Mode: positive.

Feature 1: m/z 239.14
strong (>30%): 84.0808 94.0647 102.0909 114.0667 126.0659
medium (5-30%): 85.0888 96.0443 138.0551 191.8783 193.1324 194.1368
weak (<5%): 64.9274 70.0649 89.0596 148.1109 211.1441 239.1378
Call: Fragments with one fitting formula: 138.0551 C7H8NO2+, 102.0909 C5H12NO+, 96.0443 C5H6NO+, 94.0647 C6H8N+, 84.0808 C5H10N+. Possible markers: 84.0808 (lysine or pipecolate immonium). No confident formula. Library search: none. Eluted at 9.1 min.

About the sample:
Sample origin: Homo sapiens
Instrument: Q Exactive
Material: urine
Clinical group: resistant hypertension patients
Extract: chloroform/methanol/water (1:3:1)
Smoking: Smoker
Method: pHILIC, Q Exactive, positive mode MS/MS
Project: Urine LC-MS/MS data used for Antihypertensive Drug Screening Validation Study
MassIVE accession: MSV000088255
